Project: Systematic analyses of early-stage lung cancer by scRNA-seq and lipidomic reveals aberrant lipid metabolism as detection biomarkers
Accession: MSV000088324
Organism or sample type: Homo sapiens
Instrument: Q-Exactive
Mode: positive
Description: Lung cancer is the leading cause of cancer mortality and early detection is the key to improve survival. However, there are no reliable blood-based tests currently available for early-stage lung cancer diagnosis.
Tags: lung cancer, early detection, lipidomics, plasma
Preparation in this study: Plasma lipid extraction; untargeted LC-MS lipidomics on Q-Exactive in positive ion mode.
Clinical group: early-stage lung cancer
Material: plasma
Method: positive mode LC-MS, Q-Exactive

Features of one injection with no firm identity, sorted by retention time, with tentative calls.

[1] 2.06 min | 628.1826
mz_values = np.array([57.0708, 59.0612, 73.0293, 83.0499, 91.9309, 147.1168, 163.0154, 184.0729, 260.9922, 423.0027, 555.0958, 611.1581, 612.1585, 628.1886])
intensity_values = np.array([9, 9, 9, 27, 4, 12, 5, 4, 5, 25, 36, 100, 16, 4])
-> Ranked ion formulas (unconfirmed): C22H34N3O18+ (score 0.62, explains 91%). If C22H34N3O18+: assigned ions: 611.1581 C22H31N2O18+, 555.0958 C18H23N2O18+, 423.0027 C8H11N2O18+, 184.0729 C7H10N3O3+, 147.1168 C11H15+, 83.0499 C5H7O+, 73.0293 C3H5O2+, 59.0612 C2H7N2+, 57.0708 C4H9+. Mass differences fit NH3 to 611.1581.

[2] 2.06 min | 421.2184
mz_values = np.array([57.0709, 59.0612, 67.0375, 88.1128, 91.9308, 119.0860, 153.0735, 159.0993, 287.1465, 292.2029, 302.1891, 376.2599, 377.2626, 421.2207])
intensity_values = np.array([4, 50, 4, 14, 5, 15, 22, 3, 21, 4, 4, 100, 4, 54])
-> Likely metal adduct ion. Confidence 0.52.

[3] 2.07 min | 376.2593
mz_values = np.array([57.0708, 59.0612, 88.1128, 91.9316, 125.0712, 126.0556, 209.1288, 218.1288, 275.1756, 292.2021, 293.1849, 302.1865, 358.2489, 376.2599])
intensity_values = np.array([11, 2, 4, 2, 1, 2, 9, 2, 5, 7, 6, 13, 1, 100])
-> Likely CC(C)(C)C(=O)Nc1cc(NC(=O)C(C)(C)C)cc(NC(=O)C(C)(C)C)c1 (C21H33N3O3, [M+H]+). Class: Benzene and substituted derivatives. Confidence 0.74.
Candidates for C21H33N3O3 [M+H]+, with the chance of each: CC(C)(C)C(=O)Nc1cc(NC(=O)C(C)(C)C)cc(NC(=O)C(C)(C)C)c1 (0.74) | other (0.26)
Peaks: m/z 376.2599 C21H34N3O3+ (precursor) | m/z 358.2489 C21H32N3O2+ | m/z 302.1865 C17H24N3O2+ | m/z 292.2021 C16H26N3O2+ (piece *Nc1cc(NC(=O)C(C)(C)C)cc(NC(=O)C(C)(C)C)c1) | m/z 275.1756 C16H23N2O2+ (piece *c1cc(NC(=O)C(C)(C)C)cc(NC(=O)C(C)(C)C)c1) | m/z 218.1288 C12H16N3O+ | m/z 209.1288 C11H17N2O2+ | m/z 126.0556 C6H8NO2+ | m/z 125.0712 C6H9N2O+ | m/z 88.1128 C5H14N+ | m/z 59.0612 C2H7N2+ | m/z 57.0708 C4H9+ (piece *C(C)(C)C)

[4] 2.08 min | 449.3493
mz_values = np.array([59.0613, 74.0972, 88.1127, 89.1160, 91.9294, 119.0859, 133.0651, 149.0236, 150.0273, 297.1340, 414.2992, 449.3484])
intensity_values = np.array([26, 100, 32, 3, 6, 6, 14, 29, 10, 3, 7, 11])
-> Ranked ion formulas (unconfirmed): C25H45N4O3+ (score 0.10, explains 84%). By mass alone: 119.0859 C9H11+, 88.1127 C5H14N+, 74.0972 C4H12N+, 59.0613 C2H7N2+.

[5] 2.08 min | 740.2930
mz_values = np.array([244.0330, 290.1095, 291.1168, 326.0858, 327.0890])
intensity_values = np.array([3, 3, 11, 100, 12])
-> Ranked ion formulas (unconfirmed): C31H50NO19+ (score 0.14, explains 90%).

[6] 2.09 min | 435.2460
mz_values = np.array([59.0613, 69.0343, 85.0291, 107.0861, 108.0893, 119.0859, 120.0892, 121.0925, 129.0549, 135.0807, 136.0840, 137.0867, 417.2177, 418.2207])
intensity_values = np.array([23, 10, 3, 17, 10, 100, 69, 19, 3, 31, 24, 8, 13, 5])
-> By mass alone: 119.0859 C9H11+, 107.0861 C8H11+, 59.0613 C2H7N2+.

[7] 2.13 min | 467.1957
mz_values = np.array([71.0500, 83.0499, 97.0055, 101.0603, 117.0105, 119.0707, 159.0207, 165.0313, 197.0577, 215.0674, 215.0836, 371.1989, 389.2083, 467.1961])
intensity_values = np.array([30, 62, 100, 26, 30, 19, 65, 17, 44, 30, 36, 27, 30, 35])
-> Ranked ion formulas (unconfirmed): C20H37O8P2+ (score 0.58, explains 100%). Top candidate: [M+H]+ of C20H36O8P2. If C20H37O8P2+: main product ions: 371.1989 C19H32O5P+, 215.0836 C10H16O3P+, 197.0577 C6H14O5P+, 165.0313 C5H10O4P+, 159.0207 C6H8O3P+, 119.0707 C5H11O3+, 101.0603 C5H9O2+, 97.0055 CH6O3P+, 83.0499 C5H7O+, 71.0500 C4H7O+.

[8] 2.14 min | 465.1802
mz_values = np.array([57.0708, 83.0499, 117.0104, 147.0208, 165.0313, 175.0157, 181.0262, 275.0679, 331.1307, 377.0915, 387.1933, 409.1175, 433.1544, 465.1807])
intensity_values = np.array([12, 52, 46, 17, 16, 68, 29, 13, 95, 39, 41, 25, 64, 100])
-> Best ion formula, uncertain: C20H35O8P2+. Another ion of the same compound would help confirm this. Confidence 0.70.
Peaks: m/z 465.1807 C20H35O8P2+ (precursor) | m/z 433.1544 C19H31O7P2+ | m/z 409.1175 C16H27O8P2+ | m/z 377.0915 C15H23O7P2+ | m/z 181.0262 C5H10O5P+ | m/z 175.0157 C6H8O4P+ | m/z 165.0313 C5H10O4P+ | m/z 147.0208 C5H8O3P+ | m/z 83.0499 C5H7O+ | m/z 57.0708 C4H9+

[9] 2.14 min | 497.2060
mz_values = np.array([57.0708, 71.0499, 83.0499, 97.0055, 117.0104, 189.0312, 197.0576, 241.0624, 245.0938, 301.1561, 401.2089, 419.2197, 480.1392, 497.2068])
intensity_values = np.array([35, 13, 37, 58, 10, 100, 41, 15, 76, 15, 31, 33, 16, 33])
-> Probably not a sample metabolite as such: calcium adduct ion, CaC18H39N3O8S+. Confidence 0.51.

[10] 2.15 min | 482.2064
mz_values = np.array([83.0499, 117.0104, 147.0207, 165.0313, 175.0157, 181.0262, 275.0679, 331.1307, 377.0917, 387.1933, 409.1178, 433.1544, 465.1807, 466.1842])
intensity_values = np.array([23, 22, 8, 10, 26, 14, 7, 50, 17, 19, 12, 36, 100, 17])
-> Best ion formula, uncertain: C20H38NO8P2+. Confidence 0.72.
Peaks: m/z 465.1807 C20H35O8P2+ | m/z 433.1544 C19H31O7P2+ | m/z 409.1178 C16H27O8P2+ | m/z 181.0262 C5H10O5P+ | m/z 175.0157 C6H8O4P+ | m/z 165.0313 C5H10O4P+ | m/z 147.0207 C5H8O3P+ | m/z 83.0499 C5H7O+

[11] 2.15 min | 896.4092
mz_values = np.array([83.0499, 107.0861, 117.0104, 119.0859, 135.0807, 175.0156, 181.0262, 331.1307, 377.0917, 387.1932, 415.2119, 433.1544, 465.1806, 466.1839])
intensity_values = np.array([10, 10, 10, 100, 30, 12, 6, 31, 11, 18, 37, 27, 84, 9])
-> By mass alone: 119.0859 C9H11+, 107.0861 C8H11+.

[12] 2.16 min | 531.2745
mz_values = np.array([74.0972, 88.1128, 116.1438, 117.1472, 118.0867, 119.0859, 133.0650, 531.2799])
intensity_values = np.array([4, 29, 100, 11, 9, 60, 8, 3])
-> By mass alone: 119.0859 C9H11+, 118.0867 C5H12NO2+, 116.1438 C7H18N+, 88.1128 C5H14N+.

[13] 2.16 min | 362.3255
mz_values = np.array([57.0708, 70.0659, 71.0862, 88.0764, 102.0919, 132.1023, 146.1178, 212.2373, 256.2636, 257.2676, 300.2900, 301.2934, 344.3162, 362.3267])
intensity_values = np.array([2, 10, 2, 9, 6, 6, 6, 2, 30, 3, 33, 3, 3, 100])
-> [M+H]+ of C20H43NO4; a weak lead is CCCCCCCCCCCCN(CCOCCO)CCOCCO or something close to it. Confidence 0.56.
Candidates for C20H43NO4 [M+H]+, with the chance of each: CCCCCCCCCCCCN(CCOCCO)CCOCCO (0.56) | other (0.44)
Peaks: m/z 362.3267 C20H44NO4+ (precursor) | m/z 344.3162 C20H42NO3+ | m/z 300.2900 C18H38NO2+ | m/z 256.2636 C16H34NO+ | m/z 212.2373 C14H30N+ | m/z 146.1178 C7H16NO2+ | m/z 132.1023 C6H14NO2+ | m/z 102.0919 C5H12NO+ | m/z 88.0764 C4H10NO+ | m/z 71.0862 C5H11+ | m/z 70.0659 C4H8N+ | m/z 57.0708 C4H9+

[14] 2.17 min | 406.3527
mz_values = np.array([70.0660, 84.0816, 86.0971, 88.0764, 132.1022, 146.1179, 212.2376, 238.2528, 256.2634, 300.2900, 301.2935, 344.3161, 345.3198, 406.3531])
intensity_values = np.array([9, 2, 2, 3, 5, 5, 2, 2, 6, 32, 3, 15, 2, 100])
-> [M+H]+ of C22H47NO5; a weak lead is CCCCCCCCCCCCN(CCOCCO)CCOCCOCCO or something close to it. Confidence 0.70.
Candidates for C22H47NO5 [M+H]+, with the chance of each: CCCCCCCCCCCCN(CCOCCO)CCOCCOCCO (0.70) | CCCCCCCCCCCCN(CCO)CCOCCOCCOCCO (0.03) | other (0.27)
Peaks: m/z 406.3531 C22H48NO5+ (precursor) | m/z 344.3161 C20H42NO3+ | m/z 300.2900 C18H38NO2+ | m/z 256.2634 C16H34NO+ | m/z 212.2376 C14H30N+ | m/z 146.1179 C7H16NO2+ | m/z 132.1022 C6H14NO2+ | m/z 88.0764 C4H10NO+ | m/z 86.0971 C5H12N+ | m/z 84.0816 C5H10N+ | m/z 70.0660 C4H8N+

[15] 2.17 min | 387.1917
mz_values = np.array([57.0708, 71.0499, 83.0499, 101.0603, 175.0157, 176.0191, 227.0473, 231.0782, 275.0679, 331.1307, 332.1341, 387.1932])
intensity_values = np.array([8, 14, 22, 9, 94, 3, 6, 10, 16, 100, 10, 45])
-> Best ion formula, uncertain: C21H27N2O5+. Confidence 0.75.
Peaks: m/z 387.1932 C21H27N2O5+ (precursor) | m/z 331.1307 C17H19N2O5+ | m/z 275.0679 C13H11N2O5+ | m/z 231.0782 C12H11N2O3+ | m/z 227.0473 C12H7N2O3+ | m/z 101.0603 C5H9O2+ | m/z 83.0499 C5H7O+ | m/z 71.0499 C4H7O+ | m/z 57.0708 C4H9+
